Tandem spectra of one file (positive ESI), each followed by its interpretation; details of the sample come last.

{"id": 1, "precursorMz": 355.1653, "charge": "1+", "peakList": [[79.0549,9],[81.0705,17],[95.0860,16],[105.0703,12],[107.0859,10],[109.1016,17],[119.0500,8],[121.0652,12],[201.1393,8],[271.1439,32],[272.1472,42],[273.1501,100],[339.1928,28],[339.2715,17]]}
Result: Best ion formula, uncertain: C20H23N2O4+. This ion alone may not settle the call. Eluted at 632 s.

{"id": 2, "precursorMz": 309.2421, "charge": "1+", "peakList": [[81.0705,72,"C6H9+"],[91.0548,46,"C7H7+"],[93.0704,56,"C7H9+"],[95.0861,75,"C7H11+"],[105.0703,66,"C8H9+"],[107.0859,56,"C8H11+"],[109.1015,100,"C8H13+"],[119.0494,87,"C8H7O+"],[121.1014,51,"C9H13+"],[123.0808,45,"C8H11O+"],[131.0858,99,"C10H11+"],[157.1011,43,"C12H13+"],[275.2005,58,"C18H27O2+ (CH6O lost)"],[293.2104,59]]}
Result: C19H33O3+; most likely C19H32O3 as [M+H]+. No structure assigned. This scan alone may not settle the call. Eluted at 644 s.

{"id": 3, "precursorMz": 349.1983, "charge": "1+", "peakList": [[71.0863,53,"C5H11+"],[79.0549,56,"C6H7+"],[81.0705,100,"C6H9+"],[91.0548,48,"C7H7+"],[93.0704,77,"C7H9+"],[95.0860,85,"C7H11+"],[99.0809,44,"C6H11O+"],[105.0703,62,"C8H9+"],[107.0860,65,"C8H11+"],[109.1015,48,"C8H13+"],[119.0858,49,"C9H11+"],[121.1015,40,"C9H13+"],[133.1015,36,"C10H13+"],[277.2165,56]]}
Result: C18H30NaO5+; most likely C18H30O5 as [M+Na]+. No structure assigned. Likely class: Prenol lipids. This scan alone may not settle the call. Eluted at 649 s.

{"id": 4, "precursorMz": 181.1222, "charge": "1+", "peakList": [[79.0548,13,"C6H7+"],[81.0705,14,"C6H9+"],[93.0704,19,"C7H9+ (C4H8O2 lost)"],[95.0861,13,"C7H11+ (C4H6O2 lost)"],[107.0859,28,"C8H11+ (C3H6O2 lost)"],[116.9722,100],[121.1014,37,"C9H13+ (C2H4O2 lost)"],[123.0806,35,"C8H11O+ (C3H6O lost)"],[135.0805,18,"C9H11O+ (C2H6O lost)"],[135.1168,15,"C10H15+ (CH2O2 lost)"],[139.0390,14],[139.9879,26],[163.0754,13],[181.1224,19,"precursor"]]}
Result: C11H17O2+; most likely C11H16O2 as [M+H]+. No structure assigned. Eluted at 653 s.
Candidates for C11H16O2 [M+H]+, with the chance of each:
- Dihydroactinidiolide, CC1(C)CCCC2(C)OC(=O)C=C12, p=0.11
- not listed, p=0.89

{"id": 5, "precursorMz": 211.0865, "charge": "1+", "peakList": [[70.0658,1],[86.0970,1],[167.0608,1],[169.0760,12,"C11H9N2+ (C2H2O lost)"],[185.0711,2,"C11H9N2O+ (C2H2 lost)"],[193.0761,15,"C13H9N2+ (H2O lost)"],[211.0865,100,"precursor"]]}
Result: [M+H]+ of C13H10N2O, probably 1-acetyl beta carboline, CC(=O)c1nccc2c1[nH]c1ccccc12. Eluted at 654 s.
Candidates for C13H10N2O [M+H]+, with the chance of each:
- 1-acetyl beta carboline, CC(=O)c1nccc2c1[nH]c1ccccc12, p=0.74
- 1-(9H-pyrido[3,4-b]indol-4-yl)ethanone, CC(=O)c1cncc2[nH]c3ccccc3c12, p=0.05
- not listed, p=0.21

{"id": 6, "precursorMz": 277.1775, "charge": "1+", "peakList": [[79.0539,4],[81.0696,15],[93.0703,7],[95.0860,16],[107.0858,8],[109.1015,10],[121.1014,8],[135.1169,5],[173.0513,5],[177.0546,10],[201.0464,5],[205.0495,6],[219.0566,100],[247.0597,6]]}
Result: Best ion formula, uncertain: C15H26NaO3+. Much of the strong signal is not assigned to this ion. Eluted at 658 s.

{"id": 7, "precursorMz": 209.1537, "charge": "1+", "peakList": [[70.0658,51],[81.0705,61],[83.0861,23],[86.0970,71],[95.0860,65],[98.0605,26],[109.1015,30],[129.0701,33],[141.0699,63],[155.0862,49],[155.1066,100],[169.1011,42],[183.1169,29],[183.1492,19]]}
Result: By mass alone: 155.1066 C9H15O2+, 109.1015 C8H13+, 95.0860 C7H11+, 86.0970 C5H12N+, 83.0861 C6H11+, 81.0705 C6H9+. Possible markers: 86.0970 (leucine or isoleucine immonium). Eluted at 660 s.

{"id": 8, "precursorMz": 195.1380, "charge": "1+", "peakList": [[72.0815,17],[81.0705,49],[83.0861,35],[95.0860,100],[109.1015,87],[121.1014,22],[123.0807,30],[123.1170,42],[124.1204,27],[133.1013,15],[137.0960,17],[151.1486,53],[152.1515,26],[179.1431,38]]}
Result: Precursor loses CO2 to 151.1486. By mass alone: 151.1486 C11H19+, 137.0960 C9H13O+, 133.1013 C10H13+, 123.1170 C9H15+, 123.0807 C8H11O+, 121.1014 C9H13+, 109.1015 C8H13+, 95.0860 C7H11+, 83.0861 C6H11+, 81.0705 C6H9+. Eluted at 663 s.

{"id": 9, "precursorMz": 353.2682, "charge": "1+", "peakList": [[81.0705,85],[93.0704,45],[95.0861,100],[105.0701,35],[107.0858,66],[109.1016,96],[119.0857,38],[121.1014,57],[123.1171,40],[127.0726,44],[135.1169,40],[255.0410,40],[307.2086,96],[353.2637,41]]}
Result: By mass alone: 135.1169 C10H15+, 123.1171 C9H15+, 121.1014 C9H13+, 119.0857 C9H11+, 109.1016 C8H13+, 107.0858 C8H11+, 105.0701 C8H9+, 95.0861 C7H11+, 93.0704 C7H9+, 81.0705 C6H9+. Eluted at 670 s.

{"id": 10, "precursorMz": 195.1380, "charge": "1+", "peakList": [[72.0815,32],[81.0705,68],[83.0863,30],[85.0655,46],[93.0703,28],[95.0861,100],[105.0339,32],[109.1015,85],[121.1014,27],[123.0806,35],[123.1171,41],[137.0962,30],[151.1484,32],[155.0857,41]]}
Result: Precursor loses CO2 to 151.1484. By mass alone: 151.1484 C11H19+, 137.0962 C9H13O+, 123.1171 C9H15+, 123.0806 C8H11O+, 121.1014 C9H13+, 109.1015 C8H13+, 95.0861 C7H11+, 93.0703 C7H9+, 85.0655 C5H9O+, 81.0705 C6H9+. Eluted at 689 s.

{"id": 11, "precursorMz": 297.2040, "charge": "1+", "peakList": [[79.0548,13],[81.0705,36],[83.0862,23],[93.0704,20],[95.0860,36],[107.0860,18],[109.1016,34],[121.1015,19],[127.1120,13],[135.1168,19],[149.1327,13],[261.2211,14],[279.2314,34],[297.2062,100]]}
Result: By mass alone: 127.1120 C8H15O+, 95.0860 C7H11+, 93.0704 C7H9+, 83.0862 C6H11+, 81.0705 C6H9+, 79.0548 C6H7+. Eluted at 695 s.

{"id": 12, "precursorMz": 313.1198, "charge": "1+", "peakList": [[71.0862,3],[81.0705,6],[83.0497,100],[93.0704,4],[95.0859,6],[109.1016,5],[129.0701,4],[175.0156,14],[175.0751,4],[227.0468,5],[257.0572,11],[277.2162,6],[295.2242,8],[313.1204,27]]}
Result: Precursor loses C4H8 to 257.0572. Candidate ion formulas, none certain: C15H22O5P+ (score 0.54, explains 83%); C20H18NaO2+ (score 0.10, explains 83%). If right, neutral C15H21O5P, [M+H]+. If C15H22O5P+: fragments: 257.0572 C11H14O5P+, 227.0468 C10H12O4P+, 175.0156 C6H8O4P+, 109.1016 C8H13+, 95.0859 C7H11+, 83.0497 C5H7O+, 81.0705 C6H9+. Eluted at 707 s.

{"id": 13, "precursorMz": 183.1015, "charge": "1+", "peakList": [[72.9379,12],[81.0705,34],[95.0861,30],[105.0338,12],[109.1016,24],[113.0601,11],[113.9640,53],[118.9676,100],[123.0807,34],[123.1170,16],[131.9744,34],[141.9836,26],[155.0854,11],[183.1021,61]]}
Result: Composition C10H15O3+; not identified further. Eluted at 710 s.

{"id": 14, "precursorMz": 349.2348, "charge": "1+", "peakList": [[79.0548,50,"C6H7+"],[81.0341,50,"C5H5O+"],[81.0705,79,"C6H9+"],[91.0547,35,"C7H7+"],[93.0704,66,"C7H9+"],[95.0496,62,"C6H7O+"],[95.0860,53,"C7H11+"],[105.0704,41,"C8H9+"],[107.0859,56,"C8H11+"],[109.1015,46,"C8H13+"],[121.1013,34,"C9H13+"],[133.1013,39,"C10H13+"],[151.1119,51,"C10H15O+"],[277.2161,100,"C18H29O2+ (CH5NaO2 lost)"]]}
Result: C19H34NaO4+; most likely C19H34O4 as [M+Na]+. No structure assigned. Likely class: Fatty Acyls. This ion alone may not settle the call. Eluted at 723 s.

{"id": 15, "precursorMz": 377.2297, "charge": "1+", "peakList": [[81.0705,33,"C6H9+"],[83.0498,22,"C5H7O+"],[95.0497,45,"C6H7O+"],[95.0860,33,"C7H11+"],[107.0859,20,"C8H11+"],[109.1016,38,"C8H13+"],[119.0494,59,"C8H7O+"],[119.0862,16,"C9H11+"],[121.1011,23,"C9H13+"],[160.0755,31],[161.0793,25],[219.1011,23],[319.2243,19,"C18H32NaO3+ (C2H2O2 lost)"],[377.2274,100,"precursor"]]}
Result: Best ion formula, uncertain: C20H34NaO5+. This ion alone may not settle the call. Eluted at 726 s.

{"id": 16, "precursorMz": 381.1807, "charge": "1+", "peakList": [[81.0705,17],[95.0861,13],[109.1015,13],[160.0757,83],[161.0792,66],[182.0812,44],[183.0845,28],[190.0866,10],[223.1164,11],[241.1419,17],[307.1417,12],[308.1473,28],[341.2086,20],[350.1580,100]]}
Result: Best ion formula, uncertain: C22H25N2O4+. Much of the strong signal is not assigned to this ion. Eluted at 744 s.

{"id": 17, "precursorMz": 454.2928, "charge": "1+", "peakList": [[71.0863,10,"C5H11+"],[81.0705,22,"C6H9+"],[83.0862,22,"C6H11+"],[89.0602,16,"C4H9O2+"],[95.0859,26,"C7H11+"],[97.1019,11,"C7H13+"],[104.9927,35],[107.0858,15,"C8H11+"],[109.1016,23,"C8H13+"],[121.1017,14,"C9H13+"],[313.2753,12,"C19H37O3+"],[314.2771,100],[395.1785,12],[437.3032,11]]}
Result: Best ion formula, uncertain: C21H45NO7P+. Likely class: Glycerophospholipids. Eluted at 754 s.

{"id": 18, "precursorMz": 321.2400, "charge": "1+", "peakList": [[71.0862,4,"C5H11+"],[81.0705,12,"C6H9+"],[83.0862,6,"C6H11+"],[93.0704,6,"C7H9+"],[95.0860,14,"C7H11+"],[107.0860,7,"C8H11+"],[109.1015,13,"C8H13+"],[119.0856,4,"C9H11+"],[121.1015,8,"C9H13+"],[123.1170,5,"C9H15+"],[135.1172,4,"C10H15+"],[280.2247,22],[303.2318,6],[321.2389,100,"precursor"]]}
Result: Best ion formula, uncertain: C18H34NaO3+. The call may need more than this one scan. Eluted at 754 s.

{"id": 19, "precursorMz": 441.3207, "charge": "1+", "peakList": [[71.0862,43,"C5H11+"],[85.1017,29,"C6H13+"],[89.0602,100],[91.0547,11,"C7H7+"],[93.0704,20,"C7H9+"],[121.0650,93,"C8H9O+"],[133.0860,54],[147.0805,11,"C10H11O+"],[165.0910,45,"C10H13O2+"],[177.1123,10],[209.1172,18,"C12H17O3+"],[247.2056,16,"C17H27O+"],[291.2316,16,"C19H31O2+"],[315.1801,34,"C16H27O6+"]]}
Result: [M+H]+ of C25H44O6; a weak lead is CCCCCCCCCc1ccc(OCCOCCOCCOCCOCCO)cc1 or something close to it. Likely class: Benzene and substituted derivatives. Eluted at 774 s.
Candidates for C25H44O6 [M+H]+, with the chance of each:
- CCCCCCC(C)(C)c1ccc(OCCOCCOCCOCCOCCO)cc1, p=0.23
- CCCCCCCCCc1ccc(OCCOCCOCCOCCOCCO)cc1, p=0.22
- not listed, p=0.55

{"id": 20, "precursorMz": 331.2240, "charge": "1+", "peakList": [[79.0548,29,"C6H7+"],[81.0705,88,"C6H9+"],[83.0862,29,"C6H11+"],[93.0704,39,"C7H9+"],[95.0860,100,"C7H11+"],[97.1016,26,"C7H13+"],[107.0859,45,"C8H11+"],[109.1015,67,"C8H13+"],[119.0858,32,"C9H11+"],[121.1016,64,"C9H13+"],[123.1171,75,"C9H15+"],[133.1014,26,"C10H13+"],[135.1168,32,"C10H15+"],[137.0961,33,"C9H13O+"]]}
Result: Best ion formula, uncertain: C19H32NaO3+. This ion alone may not settle the call. Eluted at 775 s.

{"id": 21, "precursorMz": 397.2944, "charge": "1+", "peakList": [[71.0862,62,"C5H11+"],[72.0896,28],[85.1018,41,"C6H13+"],[89.0603,100],[90.0636,26],[93.0704,34,"C7H9+"],[121.0650,96,"C8H9O+"],[122.0684,65],[133.0860,30],[165.0911,34,"C10H13O2+"],[166.0945,36],[272.1573,40],[273.1594,52],[339.1693,28]]}
Result: C23H41O5+; most likely C23H40O5 as [M+H]+. No structure assigned. Eluted at 777 s.
Candidates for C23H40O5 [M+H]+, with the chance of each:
- nonoxynol 4, CCCCCCCCCc1ccc(OCCOCCOCCOCCO)cc1, p=0.28
- CCCCCCC(C)(C)c1ccc(OCCOCCOCCOCCO)cc1, p=0.09
- not listed, p=0.63

{"id": 22, "precursorMz": 468.3894, "charge": "1+", "peakList": [[71.0862,21,"C5H11+"],[73.0655,5,"C4H9O+"],[85.1017,19,"C6H13+"],[89.0602,100],[97.1017,4],[99.1173,3],[133.0860,48],[177.1121,16],[257.2476,8,"C16H33O2+"],[283.1750,14,"C12H27O7+"],[301.2733,4],[451.3628,20,"C24H51O7+ (NH3 lost)"]]}
Result: [M+NH4]+ of C24H50O7; a weak lead is Hexaethylene glycol monododecyl ether, CCCCCCCCCCCCOCCOCCOCCOCCOCCOCCO or something close to it. Likely class: Organooxygen compounds. Eluted at 802 s.
Candidates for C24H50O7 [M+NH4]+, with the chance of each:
- Hexaethylene glycol monododecyl ether, CCCCCCCCCCCCOCCOCCOCCOCCOCCOCCO, p=0.56
- not listed, p=0.44

{"id": 23, "precursorMz": 789.4753, "charge": "1+", "peakList": [[87.0447,14,"C4H7O2+"],[89.0603,100],[90.0637,10],[107.0708,4],[131.0703,4],[133.0861,55],[134.0892,10],[177.1123,16],[178.1157,4],[221.1389,3],[592.3585,5]]}
Result: C42H70NaO12+; most likely C42H70O12 as [M+Na]+. No structure assigned. This ion alone may not settle the call. Eluted at 803 s.

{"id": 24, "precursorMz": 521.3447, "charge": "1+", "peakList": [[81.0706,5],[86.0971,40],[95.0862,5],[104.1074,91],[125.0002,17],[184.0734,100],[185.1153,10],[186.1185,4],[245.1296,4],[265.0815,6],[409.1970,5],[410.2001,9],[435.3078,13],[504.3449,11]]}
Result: By mass alone: 104.1074 C5H14NO+, 86.0971 C5H12N+. Possible markers: 104.1074 (choline). Eluted at 809 s.

{"id": 25, "precursorMz": 654.3306, "charge": "1+", "peakList": [[83.0498,23,"C5H7O+"],[147.1169,18,"C11H15+"],[148.1202,13],[337.0236,20,"C11H15O8P2+"],[338.0270,20,"C18H12O3P2+•"],[339.0289,14],[394.0903,9],[395.0919,7],[471.1228,7],[526.1838,11],[527.1862,26],[582.2466,18],[583.2490,74],[639.3119,100,"C32H51NO8P2+•"]]}
Result: Best ion formula, uncertain: C33H54NO8P2+. This scan alone may not settle the call. Eluted at 812 s.

{"id": 26, "precursorMz": 707.4719, "charge": "1+", "peakList": [[81.0706,27,"C6H9+"],[93.0704,28,"C7H9+"],[95.0861,40,"C7H11+"],[107.0860,87,"C8H11+"],[109.1017,34,"C8H13+"],[121.1015,37,"C9H13+"],[123.0806,30,"C8H11O+"],[125.0963,100,"C8H13O+"],[137.0961,23,"C9H13O+"],[149.0963,71,"C10H13O+"],[159.1170,24,"C12H15+"],[167.1068,75,"C10H15O2+"],[265.1795,50,"C16H25O3+"],[525.2441,27]]}
Result: Composition C40H67O10+; not identified further. Eluted at 819 s.
Candidates, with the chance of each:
- Nigericin, COC1CC(CC2CCC(C)C(C(C)C(=O)O)O2)OC2(OC(C)(C3CCC(C)(C4OC(C5OC(O)(CO)C(C)CC5C)CC4C)O3)CC2C)C1C as [M+H-H2O]+, p=0.30
- COC1CC(CC2CCC(C)C(C(C)C(=O)O)O2)OC2(OC(C)(C3CCC(C)(C4OC(C5OC(C=O)C(C)CC5C)CC4C)O3)CC2C)C1C as [M+H]+, p=0.14
- Abierixin, COC1CC(CC(O)CCC(C)C=C(C)C(=O)O)OC2(OC(C)(C3CCC(C)(C4OC(C5OC(O)(CO)C(C)CC5C)CC4C)O3)CC2C)C1C as [M+H-H2O]+, p=0.05
- not listed, p=0.51

{"id": 27, "precursorMz": 300.2895, "charge": "1+", "peakList": [[71.0862,38,"C5H11+"],[81.0705,17,"C6H9+"],[83.0861,12,"C6H11+"],[85.1017,25,"C6H13+"],[95.0860,28,"C7H11+"],[97.1016,6,"C7H13+"],[109.1016,11,"C8H13+"],[123.1170,5,"C9H15+"],[239.2366,4,"C16H31O+ (C2H7NO lost)"],[282.2791,27,"C18H36NO+ (H2O lost)"],[283.2631,79,"C18H35O2+ (NH3 lost)"],[300.2896,100,"precursor"]]}
Result: Likely Palmitoylethanolamide, CCCCCCCCCCCCCCCC(=O)NCCO or a close isomer (C18H37NO2, [M+H]+). Likely class: Organonitrogen compounds. Eluted at 831 s.
Candidates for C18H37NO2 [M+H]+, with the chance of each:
- Palmitoylethanolamide, CCCCCCCCCCCCCCCC(=O)NCCO, p=0.75
- 2-aminoethyl hexadecanoate, CCCCCCCCCCCCCCCC(=O)OCCN, p=0.04
- not listed, p=0.21

{"id": 28, "precursorMz": 405.1419, "charge": "1+", "peakList": [[139.0389,3],[302.0783,3],[387.1314,100,"C21H20N2NaO4+ (H2O lost)"],[405.1420,91,"precursor"]]}
Result: C21H22N2NaO5+; most likely C21H22N2O5 as [M+Na]+. No structure assigned. Eluted at 836 s.

{"id": 29, "precursorMz": 584.4730, "charge": "1+", "peakList": [[87.0446,4,"C4H7O2+"],[89.0602,100,"C4H9O2+"],[133.0860,65,"C6H13O3+"],[177.1122,23,"C8H17O4+"],[221.1384,4],[283.1750,4,"C12H27O7+"],[327.2012,3],[371.2275,31,"C16H35O9+"]]}
Result: [M+NH4]+ of C30H62O9; a weak lead is CCCCCCCCCCCCCCOCCOCCOCCOCCOCCOCCOCCOCCO or something close to it. Likely class: Organooxygen compounds. Eluted at 838 s.
Candidates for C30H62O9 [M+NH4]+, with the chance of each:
- CCCCCCCCCCCCCCOCCOCCOCCOCCOCCOCCOCCOCCO, p=0.60
- not listed, p=0.40

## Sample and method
Source given for the study: Streptomyces
Mass spectrometer: Q Exactive
Extract: methanol
Dataset: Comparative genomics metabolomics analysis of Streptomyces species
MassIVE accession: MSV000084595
